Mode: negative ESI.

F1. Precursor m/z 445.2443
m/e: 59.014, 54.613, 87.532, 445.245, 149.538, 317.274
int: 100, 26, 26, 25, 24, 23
label: C2H3O2-, -, -, precursor, -, -
Assignment: Ion formula probably C22H37O9-. A better scan would help confirm this. Estimated probability 0.74. The spectrum may be mixed. Retention time: 1086 s. Energy setting: 30.

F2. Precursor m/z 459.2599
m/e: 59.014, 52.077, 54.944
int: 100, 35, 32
label: C2H3O2-, -, -
Assignment: Ion formula probably C23H39O9-. A better scan would help confirm this. Estimated probability 0.83. The spectrum may be mixed. Retention time: 1086 s. Energy setting: 30.

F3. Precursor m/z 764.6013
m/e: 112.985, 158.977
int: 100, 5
label: C2F3O2-, -
Assignment: Tentatively the lipid Cer 41:1;O3 (C41H81NO4, [M+CF3COO]-). This ion alone may not settle the call. Estimated probability 0.63. Retention time: 1086 s. Energy setting: 30.

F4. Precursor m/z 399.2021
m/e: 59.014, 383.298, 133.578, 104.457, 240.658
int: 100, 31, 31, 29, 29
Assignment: Ion formula probably C20H31O8-. The spectrum may be mixed. Retention time: 1086 s. Energy setting: 30.

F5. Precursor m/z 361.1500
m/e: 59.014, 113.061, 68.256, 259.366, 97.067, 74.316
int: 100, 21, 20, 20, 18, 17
label: C2H3O2-, C6H9O2-, -, -, C6H9O-, -
Assignment: Composition C16H25O9-; not identified further. Estimated probability 0.96. The spectrum may be mixed. Retention time: 1086 s. Energy setting: 30.

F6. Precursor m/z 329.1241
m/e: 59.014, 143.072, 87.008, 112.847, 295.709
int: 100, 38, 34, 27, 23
label: C2H3O2-, C7H11O3-, C3H3O3-, -, -
Assignment: Ion formula probably C15H21O8-. Estimated probability 0.72. The spectrum may be mixed. Retention time: 1086 s. Energy setting: 30.

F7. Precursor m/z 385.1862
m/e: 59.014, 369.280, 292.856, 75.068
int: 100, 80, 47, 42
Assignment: Ion formula probably C19H29O8-. A better scan would help confirm this. Much of the strong signal is not assigned to this ion. The spectrum may be mixed. Retention time: 1086 s. Energy setting: 30.

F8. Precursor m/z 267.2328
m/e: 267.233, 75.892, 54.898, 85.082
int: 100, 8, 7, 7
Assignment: Ion formula probably C17H31O2-. A better scan would help confirm this. Retention time: 1087 s. Energy setting: 30.

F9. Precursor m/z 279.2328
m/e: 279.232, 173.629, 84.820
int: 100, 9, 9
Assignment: Composition C18H31O2-; not identified further. Possibly formed in the source. Retention time: 1087 s. Energy setting: 30.

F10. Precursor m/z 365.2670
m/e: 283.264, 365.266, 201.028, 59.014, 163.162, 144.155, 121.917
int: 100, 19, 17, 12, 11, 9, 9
label: C18H35O2-, precursor, -, C2H3O2-, -, -, -
Assignment: Ion formula probably C20H38NaO4-. This ion alone may not settle the call. Estimated probability 0.60. Retention time: 1087 s. Energy setting: 30.

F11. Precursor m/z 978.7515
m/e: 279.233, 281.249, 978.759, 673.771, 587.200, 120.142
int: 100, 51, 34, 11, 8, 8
label: C18H31O2-, C18H33O2-, precursor, -, -, -
Assignment: C57H105NO9P-; most likely C57H106NO9P as [M-H]-. No structure assigned. Estimated probability 0.72. Retention time: 1087 s. Energy setting: 30.
Possible structures for C57H106NO9P [M-H]- (probability): CCCCCC=CCC=CCCCCCCCC(=O)OC(COC(=O)CCCCCCCC=CCCCCCCCC)COP(=O)(O)OCCNC(=O)CCCCCCCCCCCCCCC, p=4%; CCCCCC=CCC=CCCCCCCCC(=O)OC(COC(=O)CCCCCCCCCC=CCCCCCC)COP(=O)(O)OCCNC(=O)CCCCCCCCCCCCCCC, p=3%; CCCCCC=CCC=CCCCCCCCC(=O)OC(COC(=O)CCCCC=CCCCCCCCCCCC)COP(=O)(O)OCCNC(=O)CCCCCCCCCCCCCCC, p=3%; CCCCCC=CCC=CCCCCCCCC(=O)OCC(COP(=O)(O)OCCNC(=O)CCCCCCCCCCCCCCC)OC(=O)CCCCCCCCCC=CCCCCCC, p=3%; none of these, p=87%

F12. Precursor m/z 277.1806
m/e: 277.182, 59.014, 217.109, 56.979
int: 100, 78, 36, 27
label: precursor, C2H3O2-, -, -
Assignment: C17H25O3-; most likely C17H26O3 as [M-H]-. No structure assigned. Estimated probability 0.73. The spectrum may be mixed. Retention time: 1088 s. Energy setting: 30.

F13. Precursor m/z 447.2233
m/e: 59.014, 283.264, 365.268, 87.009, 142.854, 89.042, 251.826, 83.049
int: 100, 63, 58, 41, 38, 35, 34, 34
label: C2H3O2-, -, -, C3H3O3-, -, -, -, C5H7O-
Assignment: Ion formula probably C21H35O10-. Estimated probability 0.78. The spectrum may be mixed. Retention time: 1089 s. Energy setting: 30.

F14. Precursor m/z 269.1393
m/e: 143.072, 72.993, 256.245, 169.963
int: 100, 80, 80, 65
label: C7H11O3-, C2HO3-, -, -
Assignment: Ion formula probably C14H21O5-. A better scan would help confirm this. Estimated probability 0.78. The spectrum may be mixed. Retention time: 1089 s. Energy setting: 30.

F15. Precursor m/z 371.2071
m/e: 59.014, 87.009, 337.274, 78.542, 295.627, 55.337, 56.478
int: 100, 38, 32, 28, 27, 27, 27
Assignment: Composition C19H31O7-; not identified further. Much of the strong signal is not assigned to this ion. The spectrum may be mixed. Retention time: 1089 s. Energy setting: 30.

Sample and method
Source: Caenorhabditis elegans
Instrument: Thermo Orbitrap ID-X Tribrid
Sample metadata: genotype: osm-8(dr170) mutant; material: whole worms (day 1 adults); method: negative mode lipidomics, C18; time: day 1 adult; medium: NGM plates with OP50, 51 mM NaCl; chromatography: Reversed phase; Thermo Accucore Vanquish C18+ UHPLC (100 x 2.1mm, 1.5um)
Title: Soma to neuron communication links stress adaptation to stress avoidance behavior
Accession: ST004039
